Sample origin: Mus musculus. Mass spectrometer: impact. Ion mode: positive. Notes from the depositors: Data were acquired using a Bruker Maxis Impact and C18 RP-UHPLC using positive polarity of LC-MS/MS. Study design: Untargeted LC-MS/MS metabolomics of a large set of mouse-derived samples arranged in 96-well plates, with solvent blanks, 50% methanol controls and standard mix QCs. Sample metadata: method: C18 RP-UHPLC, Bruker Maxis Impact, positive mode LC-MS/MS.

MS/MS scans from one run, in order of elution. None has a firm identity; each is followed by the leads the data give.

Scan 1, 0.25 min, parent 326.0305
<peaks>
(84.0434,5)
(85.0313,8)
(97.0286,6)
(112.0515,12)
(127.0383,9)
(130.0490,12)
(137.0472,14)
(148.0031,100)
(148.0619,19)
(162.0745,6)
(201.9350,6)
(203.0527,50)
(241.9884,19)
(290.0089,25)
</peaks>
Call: Precursor loses 2 H2O to 290.0089. Small ions: 130.0490 C5H8NO3+, 97.0286 C5H5O2+, 84.0434 C4H6NO+.

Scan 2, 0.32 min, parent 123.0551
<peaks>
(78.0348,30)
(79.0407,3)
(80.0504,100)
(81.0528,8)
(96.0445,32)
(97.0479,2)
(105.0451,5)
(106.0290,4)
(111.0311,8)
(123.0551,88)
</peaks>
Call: Ion formula probably C6H7N2O+. A better scan would help confirm this.

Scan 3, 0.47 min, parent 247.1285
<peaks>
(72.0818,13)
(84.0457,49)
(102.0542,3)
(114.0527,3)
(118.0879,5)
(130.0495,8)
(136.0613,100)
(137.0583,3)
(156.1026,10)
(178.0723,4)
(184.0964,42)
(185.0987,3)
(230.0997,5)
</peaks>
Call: The ion is C10H19N2O5+. A better scan would help confirm this.

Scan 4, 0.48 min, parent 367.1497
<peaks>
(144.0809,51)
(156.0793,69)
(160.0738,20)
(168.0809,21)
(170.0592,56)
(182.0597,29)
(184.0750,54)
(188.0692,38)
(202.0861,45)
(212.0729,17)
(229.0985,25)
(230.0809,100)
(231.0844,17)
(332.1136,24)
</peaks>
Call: Precursor loses H2O + NH3 to 332.1136. Small ions: 144.0809 C10H10N+.

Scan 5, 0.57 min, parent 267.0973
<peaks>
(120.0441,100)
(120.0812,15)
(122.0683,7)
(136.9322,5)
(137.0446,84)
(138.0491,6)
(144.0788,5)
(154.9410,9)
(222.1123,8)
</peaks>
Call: Tentative formulas, best first: C12H15N2O5+ (score 0.88, explains 67%). Top candidate: [M+H]+ of C12H14N2O5. Under C12H15N2O5+: assigned ions: 137.0446 C4H9O5+, 120.0812 C8H10N+, 120.0441 C7H6NO+.

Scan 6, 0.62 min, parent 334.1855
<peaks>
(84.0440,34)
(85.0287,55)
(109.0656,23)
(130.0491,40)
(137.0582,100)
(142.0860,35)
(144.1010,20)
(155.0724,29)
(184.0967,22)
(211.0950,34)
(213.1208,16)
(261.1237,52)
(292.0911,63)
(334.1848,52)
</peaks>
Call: The ion is C15H28NO7+. A better scan would help confirm this.

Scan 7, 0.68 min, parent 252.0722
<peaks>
(119.0346,7)
(121.0528,11) (C7H7NO+•)
(128.9875,5)
(135.0666,12) (C6H7N4+)
(136.0607,41)
(148.0615,26) (C6H6N5+)
(160.0612,7) (C7H6N5+)
(162.0780,100) (C7H8N5+)
(163.0821,9)
(188.0578,21)
(192.0517,37) (C7H6N5O2+ (*C(Nc1ncnc2[nH]cnc12)C(=O)O))
(206.0660,5) (C8H8N5O2+)
(234.0599,4)
(252.0737,12) (C9H10N5O4+ (precursor))
</peaks>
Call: [M+H]+ of C9H9N5O4, probably 2-(9H-purin-6-ylamino)butanedioic acid, O=C(O)CC(Nc1ncnc2[nH]cnc12)C(=O)O. Class: Carboxylic acids and derivatives. Confidence 0.70.
Structure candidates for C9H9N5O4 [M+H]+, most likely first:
2-(9H-purin-6-ylamino)butanedioic acid, O=C(O)CC(Nc1ncnc2[nH]cnc12)C(=O)O, p=0.70
something else, p=0.30

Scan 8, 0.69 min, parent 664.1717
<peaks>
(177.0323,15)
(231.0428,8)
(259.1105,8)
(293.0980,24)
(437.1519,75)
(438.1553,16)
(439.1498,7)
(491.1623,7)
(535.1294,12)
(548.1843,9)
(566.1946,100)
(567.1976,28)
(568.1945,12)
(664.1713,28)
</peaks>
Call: Precursor loses H3PO4 to 566.1946, C5H7NO3 to 535.1294.

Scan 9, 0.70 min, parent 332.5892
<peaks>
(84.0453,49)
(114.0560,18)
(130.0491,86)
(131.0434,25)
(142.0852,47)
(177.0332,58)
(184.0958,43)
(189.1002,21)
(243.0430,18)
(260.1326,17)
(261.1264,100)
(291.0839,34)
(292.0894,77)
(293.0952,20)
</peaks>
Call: Small ions: 130.0491 C5H8NO3+.

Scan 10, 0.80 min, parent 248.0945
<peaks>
(79.0551,19)
(83.0495,15) (C5H7O+)
(107.0494,100) (C7H7O+)
(108.0504,7)
(111.0452,15)
(135.0431,33) (C8H7O2+)
(136.0595,6)
(143.0152,4) (C6H7O2S+)
(153.0554,12)
(171.0629,4)
(231.0665,4)
</peaks>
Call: Ion formula probably C10H18NO4S+. Confidence 0.77.

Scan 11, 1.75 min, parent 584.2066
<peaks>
(147.0589,44) (C5H11N2OS+)
(149.0739,15) (C5H13N2OS+)
(177.0332,16)
(231.0434,36)
(254.0629,11)
(325.0999,100)
(326.0999,14)
(327.0956,8)
(379.1097,12)
(436.1328,12)
(437.1517,15)
(454.1418,36) (C15H28N5O7S2+)
(566.1964,18) (C21H36N5O9S2+)
(584.2026,9) (C21H38N5O10S2+ (precursor))
</peaks>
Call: Ion formula probably C21H38N5O10S2+. Confidence 0.52.

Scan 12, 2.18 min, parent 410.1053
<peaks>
(84.0464,5)
(88.0214,11) (C3H6NS+)
(130.0497,100) (C5H8NO3+)
(131.0524,5)
(142.0300,3)
(172.0603,9) (C7H10NO4+)
(191.0479,20)
(241.0641,2)
(259.0761,5) (C7H19N2O4S2+)
</peaks>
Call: Ion formula probably C14H24N3O7S2+. Class: Carboxylic acids and derivatives. Confidence 0.77.
Structure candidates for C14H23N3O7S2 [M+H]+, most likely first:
CSCSCC(NC(=O)CCC(NC(C)=O)C(=O)O)C(=O)NCC(=O)O (in silico), p=0.12
something else, p=0.88

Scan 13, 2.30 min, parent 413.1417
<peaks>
(130.0516,10)
(136.0616,100) (C5H6N5+ protonated adenine)
(137.0630,6)
(162.0404,58) (C6H4N5O+)
(180.0886,5)
(281.1000,28)
</peaks>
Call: [M+H]+ of C15H20N6O8, probably N6-Threonylcarbamoyladenosine, CC(O)C(NC(=O)Nc1ncnc2c1ncn2C1OC(CO)C(O)C1O)C(=O)O. Class: Purine nucleosides. Confidence 0.80.
Structure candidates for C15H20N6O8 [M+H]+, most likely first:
N6-Threonylcarbamoyladenosine, CC(O)C(NC(=O)Nc1ncnc2c1ncn2C1OC(CO)C(O)C1O)C(=O)O, p=0.80
something else, p=0.20

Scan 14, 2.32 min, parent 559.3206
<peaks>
(112.0882,5)
(185.0912,7) (C8H13N2O3+)
(186.0938,4)
(186.1268,8) (C13H16N+)
(211.1202,32) (C11H17NO3+•)
(324.1952,5)
(341.1903,9)
(342.1923,4)
(358.2087,7) (C15H28N5O5+)
(454.2784,10)
(472.2885,5) (C20H38N7O6+)
(473.2927,5) (C20H39N7O6+•)
(559.3211,100) (C23H43N8O8+ (precursor))
</peaks>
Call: Ion formula probably C23H43N8O8+. Confidence 0.75.

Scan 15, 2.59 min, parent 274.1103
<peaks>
(91.0545,38) (C7H7+)
(93.0707,5)
(95.0506,5)
(105.0700,100) (C8H9+)
(106.0735,9)
(109.0647,24) (C7H9O+)
(119.0495,12) (C8H7O+)
(123.0789,6)
(133.0647,42) (C9H9O+)
(135.0781,6)
(137.0593,21) (C8H9O2+)
(151.0750,38) (C9H11O2+)
(161.0575,11)
(179.0708,18) (C10H11O3+)
</peaks>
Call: Ion formula probably C12H20NO4S+. Confidence 0.80.

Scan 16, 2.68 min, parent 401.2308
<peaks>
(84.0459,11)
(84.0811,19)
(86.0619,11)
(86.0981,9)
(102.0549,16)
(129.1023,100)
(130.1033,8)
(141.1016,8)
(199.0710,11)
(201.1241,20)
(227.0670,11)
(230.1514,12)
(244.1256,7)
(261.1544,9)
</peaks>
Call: Small ions: 129.1023 C6H13N2O+, 102.0549 C4H8NO2+, 84.0811 C5H10N+. Possible markers: 84.0811 (lysine or pipecolate immonium).

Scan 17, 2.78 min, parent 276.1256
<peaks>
(79.0559,5)
(91.0549,9) (C7H7+)
(93.0704,20) (C7H9+)
(107.0494,15) (C7H7O+)
(107.0850,9) (C8H11+)
(117.0694,19) (C9H9+)
(121.0643,23) (C8H9O+)
(135.0800,100) (C9H11O+)
(136.0831,10)
(145.0642,8) (C10H9O+)
(153.0903,6) (C9H13O2+)
(163.0746,35) (C10H11O2+)
(164.0785,4)
(181.0849,12) (C10H13O3+)
</peaks>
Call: Ion formula probably C12H22NO4S+. Confidence 0.66.

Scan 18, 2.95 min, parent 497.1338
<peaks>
(76.0225,7)
(130.0496,100) (C5H8NO3+)
(131.0533,8)
(142.0320,10) (C6H8NOS+)
(148.0390,75) (C8H6NO2+)
(149.0415,7)
(162.0227,12)
(170.0262,8) (C7H8NO2S+)
(172.0600,45) (C7H10NO4+)
(179.0482,17)
(189.0321,12)
(229.0635,11)
(247.0739,28)
(275.0690,37)
</peaks>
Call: Likely formula C20H24N4O9S ([M+H]+, ion C20H25N4O9S+). Class: Carboxylic acids and derivatives. Confidence 0.81.
Structure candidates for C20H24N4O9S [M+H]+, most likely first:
CC(=O)NC(CCC(=O)NC(CSC(=O)c1ccccc1NC=O)C(=O)NCC(=O)O)C(=O)O (in silico), p=0.10
something else, p=0.90

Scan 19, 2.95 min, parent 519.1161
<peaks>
(130.0489,12) (C5H8NO3+)
(189.0318,11)
(194.0409,12)
(201.0631,9) (C9H10N2NaO2+)
(281.0721,6)
(297.0501,13)
(304.0729,55)
(305.0738,8)
(315.0623,13)
(338.0938,21)
(387.1075,8)
(475.1260,100) (C19H24N4NaO7S+)
(476.1289,28)
(477.1246,6)
</peaks>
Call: Likely formula C20H24N4O9S ([M+Na]+, ion C20H24N4NaO9S+). Class: Carboxylic acids and derivatives. This ion alone may not settle the call. Confidence 0.75.

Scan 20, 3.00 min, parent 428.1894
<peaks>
(109.1014,6) (C8H13+)
(123.1155,3)
(184.0718,17) (C9H12O4+•)
(203.0521,19) (C6H12NaO6+)
(226.1536,3)
(248.1248,100) (C12H19NNaO3+)
(249.1284,11)
(250.1403,13) (C12H21NNaO3+)
(251.1424,3)
(256.1198,4)
(264.0906,4)
(282.0989,9)
(283.1063,6)
(428.1900,27) (C18H31NNaO9+ (precursor))
</peaks>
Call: Likely formula C18H31NO9 ([M+Na]+, ion C18H31NNaO9+). Confidence 0.88.

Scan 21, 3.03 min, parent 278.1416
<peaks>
(91.0545,21) (C7H7+)
(93.0702,14) (C7H9+)
(95.0844,25) (C7H11+)
(109.1005,19) (C8H13+)
(119.0857,71) (C9H11+)
(120.0854,16)
(137.0951,100) (C9H13O+)
(138.0971,11)
(147.0802,37) (C10H11O+)
(155.1062,7) (C9H15O2+)
(165.0904,14) (C10H13O2+)
(183.1030,6)
(201.1088,9)
(261.1173,7)
</peaks>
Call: Likely formula C12H20O4S ([M+NH4]+, ion C12H24NO4S+). Confidence 0.74.

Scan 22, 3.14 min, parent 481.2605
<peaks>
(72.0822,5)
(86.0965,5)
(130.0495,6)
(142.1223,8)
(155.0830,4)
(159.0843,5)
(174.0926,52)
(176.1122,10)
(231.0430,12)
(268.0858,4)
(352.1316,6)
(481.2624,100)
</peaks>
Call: Ion formula probably C20H42NaO11+. This ion alone may not settle the call.

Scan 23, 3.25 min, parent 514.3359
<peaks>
(86.0965,29) (C5H12N+)
(115.0874,6)
(116.0696,3) (C5H10NO2+)
(156.1120,10) (C7H14N3O+)
(158.0899,11)
(175.1187,25) (C6H15N4O2+)
(176.1122,5)
(199.1476,4) (C15H19+)
(227.1357,14) (C6H19N4O5+)
(227.1750,7) (C12H23N2O2+)
(271.1744,20)
(288.2065,3) (C17H26N3O+)
(384.2619,8)
(514.3348,100) (C23H44N7O6+ (precursor))
</peaks>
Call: Likely formula C23H43N7O6 ([M+H]+, ion C23H44N7O6+). Confidence 0.76.

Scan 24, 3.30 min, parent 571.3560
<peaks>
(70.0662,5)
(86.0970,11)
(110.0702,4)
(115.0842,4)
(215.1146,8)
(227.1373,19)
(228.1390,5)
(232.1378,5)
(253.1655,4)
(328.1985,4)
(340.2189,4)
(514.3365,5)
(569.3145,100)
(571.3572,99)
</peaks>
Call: Ion formula probably C25H47N8O7+.

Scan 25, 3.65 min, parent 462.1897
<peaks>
(116.0157,10) (C4H6NOS+)
(130.0496,22) (C5H8NO3+)
(131.0449,20) (C4H7N2O3+)
(145.0603,13) (C5H9N2O3+)
(162.0217,33) (C5H8NO3S+)
(177.0328,100)
(178.0333,8)
(179.0481,21)
(230.1196,17) (C11H20NO2S+)
(231.0442,10)
(244.0925,8) (C9H14N3O5+)
(245.0556,9) (C12H9N2O4+)
(333.1477,11) (C14H25N2O5S+)
(387.1568,9) (C17H27N2O6S+)
</peaks>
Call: Likely formula C19H31N3O8S ([M+H]+, ion C19H32N3O8S+). Class: Carboxylic acids and derivatives. Confidence 0.85.

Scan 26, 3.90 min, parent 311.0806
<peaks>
(92.0495,9) (C6H6N+ (*c1ccc(N)cc1))
(108.0447,35) (C6H6NO+)
(110.0611,4)
(154.0605,10) (C6H8N3O2+ (*Nc1cc(OC)nc(OC)n1))
(155.0679,10)
(156.0109,27) (C6H6NO2S+ (*S(=O)(=O)c1ccc(N)cc1))
(156.0766,100) (C6H10N3O2+ (*Nc1cc(OC)nc(OC)n1))
(157.0457,4)
(157.0794,5)
(173.0566,7)
(218.0232,4)
(230.0776,5)
(245.1022,8) (C12H13N4O2+)
(311.0799,13) (C12H15N4O4S+ (precursor))
</peaks>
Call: [M+H]+ of C12H14N4O4S, probably Sulfadimethoxine, COc1cc(NS(=O)(=O)c2ccc(N)cc2)nc(OC)n1. Class: Benzene and substituted derivatives. Confidence 0.79.
Structure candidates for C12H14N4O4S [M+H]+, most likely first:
Sulfadimethoxine, COc1cc(NS(=O)(=O)c2ccc(N)cc2)nc(OC)n1, p=0.79
sulphamoprine, COc1cc(OC)nc(NS(=O)(=O)c2ccc(N)cc2)n1, p=0.09
Sulfadoxine, COc1ncnc(NS(=O)(=O)c2ccc(N)cc2)c1OC, p=0.05
something else, p=0.07

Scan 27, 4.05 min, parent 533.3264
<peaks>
(126.0216,82) (C2H8NO3S+)
(148.0023,100)
(161.1319,13) (C12H17+)
(319.2423,20)
(337.2504,39)
(338.2562,14)
(355.2622,33) (C24H35O2+)
(462.2681,62) (C26H40NO4S+)
(463.2688,21)
(480.2805,60)
(481.2798,27)
(502.2629,31)
(518.2263,30)
(520.2635,26)
</peaks>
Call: Likely taurohyocholic acid, CC(CCC(=O)NCCS(=O)(=O)O)C1CCC2C3C(O)C(O)C4CC(O)CCC4(C)C3CCC12C or a close isomer (C26H45NO7S, [M+NH4]+). Class: Steroids and steroid derivatives. Confidence 0.80.
Structure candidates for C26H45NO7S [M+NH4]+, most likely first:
taurohyocholic acid, CC(CCC(=O)NCCS(=O)(=O)O)C1CCC2C3C(O)C(O)C4CC(O)CCC4(C)C3CCC12C, p=0.18
CC(CCC(=O)NCCS(=O)(=O)O)C1CCC2C3(O)CCC4CC(O)CCC4(C)C3CC(O)C12C, p=0.06
something else, p=0.76

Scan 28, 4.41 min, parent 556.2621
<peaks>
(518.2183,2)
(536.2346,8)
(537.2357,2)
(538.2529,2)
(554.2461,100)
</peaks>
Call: Tentative formulas, best first: C30H36F2N3O5+ (score 0.09, explains 70%).

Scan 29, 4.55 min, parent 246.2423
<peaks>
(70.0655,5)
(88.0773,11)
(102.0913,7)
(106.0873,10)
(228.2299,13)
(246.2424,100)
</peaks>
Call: The ion is C14H32NO2+. A better scan would help confirm this.
